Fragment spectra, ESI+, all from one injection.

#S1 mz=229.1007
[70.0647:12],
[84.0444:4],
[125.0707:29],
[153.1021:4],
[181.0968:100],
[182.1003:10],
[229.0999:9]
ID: [M+H]+ of C10H16N2O2S; a weak lead is cyclo(methionylpropyl), CSCCC1NC(=O)C2CCCN2C1=O or something close to it. It comes off at 137 s.
Possible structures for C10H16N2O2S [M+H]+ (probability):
cyclo(methionylpropyl), CSCCC1NC(=O)C2CCCN2C1=O: 60%
none of these: 40%
Fragment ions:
70.0647: C4H8N+
125.0707: C6H9N2O+
153.1021: C8H13N2O+ (loss of C2H4OS)
181.0968: C9H13N2O2+ (loss of CH4S)
229.0999: precursor

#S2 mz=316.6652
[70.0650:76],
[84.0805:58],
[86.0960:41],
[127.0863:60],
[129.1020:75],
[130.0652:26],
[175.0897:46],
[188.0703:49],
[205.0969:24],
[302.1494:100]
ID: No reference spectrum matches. Formula: undetermined. Small ions: 86.0960 C5H12N+, 84.0805 C5H10N+, 70.0650 C4H8N+. Commonly read as 86.0960 (leucine or isoleucine immonium), 84.0805 (lysine or pipecolate immonium), 70.0650 (proline immonium), though other structures fit. It comes off at 138 s.

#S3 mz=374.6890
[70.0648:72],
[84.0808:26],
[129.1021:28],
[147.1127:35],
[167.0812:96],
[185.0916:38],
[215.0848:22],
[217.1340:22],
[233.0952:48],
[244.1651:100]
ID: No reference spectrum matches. Formula: undetermined. Small ions: 167.0812 C8H11N2O2+, 147.1127 C6H15N2O2+, 129.1021 C6H13N2O+, 84.0808 C5H10N+, 70.0648 C4H8N+. Commonly read as 84.0808 (lysine or pipecolate immonium), 70.0648 (proline immonium), though other structures fit. It comes off at 138 s.

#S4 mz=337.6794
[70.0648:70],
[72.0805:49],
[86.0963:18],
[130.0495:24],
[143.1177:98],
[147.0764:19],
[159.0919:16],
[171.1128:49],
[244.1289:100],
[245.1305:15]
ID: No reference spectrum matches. Formula: undetermined. Small ions: 130.0495 C5H8NO3+, 86.0963 C5H12N+, 72.0805 C4H10N+, 70.0648 C4H8N+. Commonly read as 86.0963 (leucine or isoleucine immonium), 70.0648 (proline immonium), though other structures fit. It comes off at 138 s.

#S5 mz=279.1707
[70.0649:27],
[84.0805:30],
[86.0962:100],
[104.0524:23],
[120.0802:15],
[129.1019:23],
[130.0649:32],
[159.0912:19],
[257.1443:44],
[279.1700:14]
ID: C15H23N2O3+; most likely C15H22N2O3 as [M+H]+. No structure assigned. Likely class: Carboxylic acids and derivatives. It comes off at 139 s.
Fragment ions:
70.0649: C4H8N+
84.0805: C5H10N+
86.0962: C5H12N+
129.1019: C6H13N2O+
130.0649: C9H8N+
159.0912: C10H11N2+
279.1700: precursor

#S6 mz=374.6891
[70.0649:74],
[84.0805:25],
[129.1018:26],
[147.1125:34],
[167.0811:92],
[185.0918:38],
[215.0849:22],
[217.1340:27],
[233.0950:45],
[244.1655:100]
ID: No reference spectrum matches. Formula: undetermined. Small ions: 147.1125 C6H15N2O2+, 84.0805 C5H10N+, 70.0649 C4H8N+. Commonly read as 84.0805 (lysine or pipecolate immonium), 70.0649 (proline immonium), though other structures fit. It comes off at 139 s.

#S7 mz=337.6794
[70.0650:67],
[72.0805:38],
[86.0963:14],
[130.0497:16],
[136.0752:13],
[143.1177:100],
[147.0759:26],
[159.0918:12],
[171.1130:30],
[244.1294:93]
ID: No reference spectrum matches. Formula: undetermined. Small ions: 130.0497 C5H8NO3+, 86.0963 C5H12N+, 72.0805 C4H10N+, 70.0650 C4H8N+. Commonly read as 70.0650 (proline immonium), though other structures fit. It comes off at 140 s.

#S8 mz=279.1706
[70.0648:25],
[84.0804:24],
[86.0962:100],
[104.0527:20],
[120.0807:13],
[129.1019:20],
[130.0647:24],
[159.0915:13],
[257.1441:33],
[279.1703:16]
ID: C15H23N2O3+; most likely C15H22N2O3 as [M+H]+. No structure assigned. It comes off at 141 s.
Fragment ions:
70.0648: C4H8N+
84.0804: C5H10N+
86.0962: C5H12N+
129.1019: C6H13N2O+
130.0647: C9H8N+
159.0915: C10H11N2+
279.1703: precursor

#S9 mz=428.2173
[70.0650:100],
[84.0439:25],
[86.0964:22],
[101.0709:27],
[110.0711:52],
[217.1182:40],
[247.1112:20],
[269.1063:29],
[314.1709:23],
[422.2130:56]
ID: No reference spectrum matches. Formula: undetermined. Small ions: 110.0711 C5H8N3+, 101.0709 C4H9N2O+, 86.0964 C5H12N+, 84.0439 C4H6NO+, 70.0650 C4H8N+. Commonly read as 110.0711 (histidine immonium), 86.0964 (leucine or isoleucine immonium), 84.0439 (glutamate or glutamine fragment), though other structures fit. It comes off at 141 s.

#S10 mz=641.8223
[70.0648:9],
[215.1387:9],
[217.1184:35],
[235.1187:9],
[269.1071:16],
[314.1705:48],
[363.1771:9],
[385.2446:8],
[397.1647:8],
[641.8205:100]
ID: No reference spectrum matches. Formula: undetermined. Small ions: 70.0648 C4H8N+. Commonly read as 70.0648 (proline immonium), though other structures fit. It comes off at 141 s.

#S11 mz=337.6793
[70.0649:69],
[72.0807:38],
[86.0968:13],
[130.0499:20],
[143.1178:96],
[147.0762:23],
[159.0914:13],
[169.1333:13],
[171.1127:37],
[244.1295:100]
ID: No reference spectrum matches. Formula: undetermined. Small ions: 130.0499 C5H8NO3+, 86.0968 C5H12N+, 72.0807 C4H10N+, 70.0649 C4H8N+. Commonly read as 70.0649 (proline immonium), though other structures fit. It comes off at 141 s.

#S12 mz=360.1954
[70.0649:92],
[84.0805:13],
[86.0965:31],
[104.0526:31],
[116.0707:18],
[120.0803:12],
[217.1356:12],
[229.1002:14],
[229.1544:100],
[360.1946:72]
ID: C16H30N3O4S+; most likely C16H29N3O4S as [M+H]+. No structure assigned. It comes off at 141 s.
Possible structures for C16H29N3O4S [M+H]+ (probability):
Met-Pro-Leu, CSCCC(N)C(=O)N1CCCC1C(=O)NC(CC(C)C)C(=O)O: 20%
Met-Pro-Ile, CCC(C)C(NC(=O)C1CCCN1C(=O)C(N)CCSC)C(=O)O: 17%
none of these: 63%
Fragment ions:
70.0649: C4H8N+
84.0805: C5H10N+
86.0965: C5H12N+
104.0526: C4H10NS+
116.0707: C5H10NO2+
229.1002: C10H17N2O2S+
229.1544: C11H21N2O3+
360.1946: precursor

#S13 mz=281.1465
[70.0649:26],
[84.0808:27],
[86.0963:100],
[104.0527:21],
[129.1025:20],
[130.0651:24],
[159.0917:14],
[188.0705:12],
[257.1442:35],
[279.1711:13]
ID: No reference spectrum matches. Formula: undetermined. Small ions: 129.1025 C6H13N2O+, 86.0963 C5H12N+, 84.0808 C5H10N+, 70.0649 C4H8N+. Commonly read as 86.0963 (leucine or isoleucine immonium), 84.0808 (lysine or pipecolate immonium), 70.0649 (proline immonium), though other structures fit. It comes off at 142 s.

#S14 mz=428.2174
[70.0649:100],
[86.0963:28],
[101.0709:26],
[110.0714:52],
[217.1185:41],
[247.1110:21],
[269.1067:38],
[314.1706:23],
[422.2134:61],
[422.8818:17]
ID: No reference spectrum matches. Formula: undetermined. Small ions: 110.0714 C5H8N3+, 101.0709 C4H9N2O+, 86.0963 C5H12N+, 70.0649 C4H8N+. Commonly read as 110.0714 (histidine immonium), 86.0963 (leucine or isoleucine immonium), 70.0649 (proline immonium), though other structures fit. It comes off at 142 s.

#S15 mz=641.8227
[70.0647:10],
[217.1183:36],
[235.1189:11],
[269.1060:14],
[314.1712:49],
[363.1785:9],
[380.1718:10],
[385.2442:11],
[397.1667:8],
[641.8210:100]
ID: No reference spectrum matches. Formula: undetermined. Small ions: 70.0647 C4H8N+. Commonly read as 70.0647 (proline immonium), though other structures fit. It comes off at 143 s.

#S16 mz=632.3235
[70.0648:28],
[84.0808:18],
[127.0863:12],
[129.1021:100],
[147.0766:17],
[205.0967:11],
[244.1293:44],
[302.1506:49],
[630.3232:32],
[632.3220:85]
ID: [M+H]+ of C30H45N7O6S; a weak lead is CSCCC(NC(=O)C(C)N)C(=O)NC(CCCCN)C(=O)N1CCCC1C(=O)NC(Cc1c[nH]c2ccccc12)C(=O)O or something close to it. It comes off at 143 s.
Possible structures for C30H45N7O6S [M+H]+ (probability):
CSCCC(NC(=O)C(C)N)C(=O)NC(CCCCN)C(=O)N1CCCC1C(=O)NC(Cc1c[nH]c2ccccc12)C(=O)O: 57%
none of these: 43%
Fragment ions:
70.0648: C4H8N+
84.0808: C5H10N+
127.0863: C6H11N2O+
129.1021: C6H13N2O+
147.0766: C5H11N2O3+
205.0967: C11H13N2O2+
302.1506: C16H20N3O3+
632.3220: precursor

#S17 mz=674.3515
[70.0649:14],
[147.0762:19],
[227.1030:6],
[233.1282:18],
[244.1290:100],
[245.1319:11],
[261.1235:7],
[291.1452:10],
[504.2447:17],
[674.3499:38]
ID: [M+H]+ of C32H47N7O9; a weak lead is CC(N)C(=O)NC(C(=O)N1CCCC1C(=O)NC(Cc1ccc(O)cc1)C(=O)N1CCCC1C(=O)NC(CCC(N)=O)C(=O)O)C(C)C or something close to it. It comes off at 143 s.
Possible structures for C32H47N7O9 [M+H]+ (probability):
CC(N)C(=O)NC(C(=O)N1CCCC1C(=O)NC(Cc1ccc(O)cc1)C(=O)N1CCCC1C(=O)NC(CCC(N)=O)C(=O)O)C(C)C: 50%
none of these: 50%
Fragment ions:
70.0649: C4H8N+
147.0762: C5H11N2O3+
233.1282: C13H17N2O2+
244.1290: C10H18N3O4+
261.1235: C14H17N2O3+
291.1452: C14H19N4O3+
504.2447: C24H34N5O7+
674.3499: precursor

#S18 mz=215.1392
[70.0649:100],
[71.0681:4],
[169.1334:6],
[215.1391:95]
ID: C10H19N2O3+; most likely C10H18N2O3 as [M+H]+. No structure assigned. Likely class: Carboxylic acids and derivatives. It comes off at 144 s.
Possible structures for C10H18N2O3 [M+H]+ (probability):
H-Pro-Val-OH, CC(C)C(NC(=O)C1CCCN1)C(=O)O: 49%
none of these: 51%
Fragment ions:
70.0649: C4H8N+
169.1334: C9H17N2O+ (loss of CH2O2)
215.1391: precursor

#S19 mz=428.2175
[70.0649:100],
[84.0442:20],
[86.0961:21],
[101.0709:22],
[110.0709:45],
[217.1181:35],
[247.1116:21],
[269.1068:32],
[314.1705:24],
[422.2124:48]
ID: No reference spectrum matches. Formula: undetermined. Small ions: 110.0709 C5H8N3+, 101.0709 C4H9N2O+, 86.0961 C5H12N+, 84.0442 C4H6NO+, 70.0649 C4H8N+. Commonly read as 110.0709 (histidine immonium), 86.0961 (leucine or isoleucine immonium), 84.0442 (glutamate or glutamine fragment), though other structures fit. It comes off at 144 s.

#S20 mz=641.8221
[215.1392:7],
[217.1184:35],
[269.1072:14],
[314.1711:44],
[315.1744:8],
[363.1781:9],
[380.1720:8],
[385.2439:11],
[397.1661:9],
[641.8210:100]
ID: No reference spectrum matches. Formula: undetermined. It comes off at 144 s.

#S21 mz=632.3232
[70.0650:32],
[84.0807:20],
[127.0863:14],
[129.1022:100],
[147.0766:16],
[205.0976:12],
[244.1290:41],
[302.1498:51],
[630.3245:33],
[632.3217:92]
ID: [M+H]+ of C30H45N7O6S; a weak lead is CSCCC(NC(=O)C(C)N)C(=O)NC(CCCCN)C(=O)N1CCCC1C(=O)NC(Cc1c[nH]c2ccccc12)C(=O)O or something close to it. It comes off at 144 s.
Possible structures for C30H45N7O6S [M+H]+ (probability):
CSCCC(NC(=O)C(C)N)C(=O)NC(CCCCN)C(=O)N1CCCC1C(=O)NC(Cc1c[nH]c2ccccc12)C(=O)O: 57%
none of these: 43%
Fragment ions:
70.0650: C4H8N+
84.0807: C5H10N+
127.0863: C6H11N2O+
129.1022: C6H13N2O+
147.0766: C5H11N2O3+
205.0976: C11H13N2O2+
244.1290: C10H18N3O4+
632.3217: precursor

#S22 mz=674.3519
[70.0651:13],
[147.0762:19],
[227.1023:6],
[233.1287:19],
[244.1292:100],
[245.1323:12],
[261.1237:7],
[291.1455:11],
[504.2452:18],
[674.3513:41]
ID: [M+H]+ of C32H47N7O9; a weak lead is CC(N)C(=O)NC(C(=O)N1CCCC1C(=O)NC(Cc1ccc(O)cc1)C(=O)N1CCCC1C(=O)NC(CCC(N)=O)C(=O)O)C(C)C or something close to it. It comes off at 145 s.
Possible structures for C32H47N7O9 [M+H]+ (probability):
CC(N)C(=O)NC(C(=O)N1CCCC1C(=O)NC(Cc1ccc(O)cc1)C(=O)N1CCCC1C(=O)NC(CCC(N)=O)C(=O)O)C(C)C: 50%
none of these: 50%
Fragment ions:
70.0651: C4H8N+
147.0762: C5H11N2O3+
227.1023: C10H15N2O4+
233.1287: C13H17N2O2+
244.1292: C10H18N3O4+
261.1237: C14H17N2O3+
291.1455: C14H19N4O3+
504.2452: C24H34N5O7+
674.3513: precursor

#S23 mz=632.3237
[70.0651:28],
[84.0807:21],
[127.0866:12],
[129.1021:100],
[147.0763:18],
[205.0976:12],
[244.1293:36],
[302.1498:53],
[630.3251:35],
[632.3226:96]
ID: [M+H]+ of C30H45N7O6S; a weak lead is CSCCC(NC(=O)C(C)N)C(=O)NC(CCCCN)C(=O)N1CCCC1C(=O)NC(Cc1c[nH]c2ccccc12)C(=O)O or something close to it. It comes off at 145 s.
Possible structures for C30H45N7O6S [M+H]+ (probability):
CSCCC(NC(=O)C(C)N)C(=O)NC(CCCCN)C(=O)N1CCCC1C(=O)NC(Cc1c[nH]c2ccccc12)C(=O)O: 57%
none of these: 43%
Fragment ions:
70.0651: C4H8N+
84.0807: C5H10N+
127.0866: C6H11N2O+
129.1021: C6H13N2O+
147.0763: C5H11N2O3+
205.0976: C11H13N2O2+
244.1293: C10H18N3O4+
632.3226: precursor

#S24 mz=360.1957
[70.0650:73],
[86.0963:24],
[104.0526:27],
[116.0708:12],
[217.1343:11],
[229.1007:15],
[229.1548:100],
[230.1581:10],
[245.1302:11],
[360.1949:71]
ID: C16H30N3O4S+; most likely C16H29N3O4S as [M+H]+. No structure assigned. It comes off at 145 s.
Possible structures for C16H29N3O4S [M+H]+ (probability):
Met-Pro-Leu, CSCCC(N)C(=O)N1CCCC1C(=O)NC(CC(C)C)C(=O)O: 20%
Met-Pro-Ile, CCC(C)C(NC(=O)C1CCCN1C(=O)C(N)CCSC)C(=O)O: 17%
none of these: 63%
Fragment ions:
70.0650: C4H8N+
86.0963: C5H12N+
104.0526: C4H10NS+
116.0708: C5H10NO2+
217.1343: C13H17N2O+
229.1007: C10H17N2O2S+
229.1548: C11H21N2O3+
360.1949: precursor

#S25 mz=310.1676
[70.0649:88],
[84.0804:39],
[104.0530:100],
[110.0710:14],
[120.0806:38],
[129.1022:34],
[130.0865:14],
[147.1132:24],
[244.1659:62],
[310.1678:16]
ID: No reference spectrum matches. Formula: undetermined. Small ions: 130.0865 C6H12NO2+, 129.1022 C6H13N2O+, 110.0710 C5H8N3+, 84.0804 C5H10N+, 70.0649 C4H8N+. Commonly read as 84.0804 (lysine or pipecolate immonium), 70.0649 (proline immonium), though other structures fit. It comes off at 145 s.

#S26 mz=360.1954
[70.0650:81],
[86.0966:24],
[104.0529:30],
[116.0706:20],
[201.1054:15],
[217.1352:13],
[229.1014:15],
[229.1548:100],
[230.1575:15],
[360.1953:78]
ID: C16H30N3O4S+; most likely C16H29N3O4S as [M+H]+. No structure assigned. It comes off at 147 s.
Possible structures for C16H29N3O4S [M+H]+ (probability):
Met-Pro-Leu, CSCCC(N)C(=O)N1CCCC1C(=O)NC(CC(C)C)C(=O)O: 20%
Met-Pro-Ile, CCC(C)C(NC(=O)C1CCCN1C(=O)C(N)CCSC)C(=O)O: 17%
none of these: 63%
Fragment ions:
70.0650: C4H8N+
86.0966: C5H12N+
104.0529: C4H10NS+
116.0706: C5H10NO2+
201.1054: C9H17N2OS+
229.1014: C10H17N2O2S+
229.1548: C11H21N2O3+
360.1953: precursor

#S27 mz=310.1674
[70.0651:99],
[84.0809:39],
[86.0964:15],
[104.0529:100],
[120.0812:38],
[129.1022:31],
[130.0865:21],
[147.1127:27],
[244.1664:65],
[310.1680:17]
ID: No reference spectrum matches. Formula: undetermined. Small ions: 130.0865 C6H12NO2+, 129.1022 C6H13N2O+, 86.0964 C5H12N+, 84.0809 C5H10N+, 70.0651 C4H8N+. Commonly read as 84.0809 (lysine or pipecolate immonium), 70.0651 (proline immonium), though other structures fit. It comes off at 147 s.

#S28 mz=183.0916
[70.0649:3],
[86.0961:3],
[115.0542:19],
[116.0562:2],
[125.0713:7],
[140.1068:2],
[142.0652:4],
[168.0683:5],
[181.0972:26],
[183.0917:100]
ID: C12H10N2, seen as [M+H]+; assigned to Harman, Cc1nccc2c1[nH]c1ccccc12. It comes off at 147 s.

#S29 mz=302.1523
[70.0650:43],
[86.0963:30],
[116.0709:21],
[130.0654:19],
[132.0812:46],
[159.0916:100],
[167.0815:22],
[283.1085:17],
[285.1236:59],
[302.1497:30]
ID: C16H20N3O3+; most likely C16H19N3O3 as [M+H]+. No structure assigned. It comes off at 147 s.
Fragment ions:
70.0650: C4H8N+
86.0963: C5H12N+
116.0709: C5H10NO2+
130.0654: C9H8N+
132.0812: C9H10N+
159.0916: C10H11N2+
167.0815: C8H11N2O2+
285.1236: C16H17N2O3+ (loss of NH3)
302.1497: precursor

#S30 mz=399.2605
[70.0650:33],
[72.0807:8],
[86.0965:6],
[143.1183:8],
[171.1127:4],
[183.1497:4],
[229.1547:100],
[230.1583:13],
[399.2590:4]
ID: [M+H]+ of C19H34N4O5; a weak lead is CCC(C)C(NC(=O)C1CCCN1C(=O)C(NC(=O)C(C)N)C(C)C)C(=O)O or something close to it. It comes off at 148 s.
Possible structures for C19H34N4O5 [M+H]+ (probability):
CCC(C)C(NC(=O)C1CCCN1C(=O)C(NC(=O)C(C)N)C(C)C)C(=O)O: 36%
CC(C)CC(NC(=O)C1CCCN1C(=O)C(NC(=O)C(C)N)C(C)C)C(=O)O (in silico): 3%
none of these: 61%
Fragment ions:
70.0650: C4H8N+
72.0807: C4H10N+
86.0965: C5H12N+
143.1183: C7H15N2O+
171.1127: C8H15N2O2+
229.1547: C11H21N2O3+
399.2590: precursor

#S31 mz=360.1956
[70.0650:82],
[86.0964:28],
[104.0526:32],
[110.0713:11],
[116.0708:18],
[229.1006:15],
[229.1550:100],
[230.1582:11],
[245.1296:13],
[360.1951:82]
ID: C16H30N3O4S+; most likely C16H29N3O4S as [M+H]+. No structure assigned. It comes off at 148 s.
Possible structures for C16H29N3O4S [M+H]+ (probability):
Met-Pro-Leu, CSCCC(N)C(=O)N1CCCC1C(=O)NC(CC(C)C)C(=O)O: 20%
Met-Pro-Ile, CCC(C)C(NC(=O)C1CCCN1C(=O)C(N)CCSC)C(=O)O: 17%
none of these: 63%
Fragment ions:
70.0650: C4H8N+
86.0964: C5H12N+
104.0526: C4H10NS+
110.0713: C5H8N3+
116.0708: C5H10NO2+
229.1006: C10H17N2O2S+
229.1550: C11H21N2O3+
360.1951: precursor

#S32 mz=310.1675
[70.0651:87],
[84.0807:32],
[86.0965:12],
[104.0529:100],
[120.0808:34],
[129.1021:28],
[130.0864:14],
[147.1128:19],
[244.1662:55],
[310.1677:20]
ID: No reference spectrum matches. Formula: undetermined. Small ions: 130.0864 C6H12NO2+, 129.1021 C6H13N2O+, 86.0965 C5H12N+, 84.0807 C5H10N+, 70.0651 C4H8N+. Commonly read as 84.0807 (lysine or pipecolate immonium), 70.0651 (proline immonium), though other structures fit. It comes off at 148 s.

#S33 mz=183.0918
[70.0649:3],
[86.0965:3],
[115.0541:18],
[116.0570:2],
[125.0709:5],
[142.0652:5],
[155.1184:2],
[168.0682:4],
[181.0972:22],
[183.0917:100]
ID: C12H10N2, seen as [M+H]+; assigned to Harman, Cc1nccc2c1[nH]c1ccccc12. It comes off at 148 s.

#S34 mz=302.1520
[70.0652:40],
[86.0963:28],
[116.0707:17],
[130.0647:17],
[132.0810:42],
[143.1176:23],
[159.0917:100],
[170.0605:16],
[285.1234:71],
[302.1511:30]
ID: C16H20N3O3+; most likely C16H19N3O3 as [M+H]+. No structure assigned. It comes off at 148 s.
Fragment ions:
70.0652: C4H8N+
86.0963: C5H12N+
116.0707: C5H10NO2+
130.0647: C9H8N+
132.0810: C9H10N+
143.1176: C7H15N2O+
159.0917: C10H11N2+
170.0605: C11H8NO+
285.1234: C16H17N2O3+ (loss of NH3)
302.1511: precursor

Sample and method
Acquired on: impact
Run details: run type: blank
Data set: Burkholderia trimethoprim LB
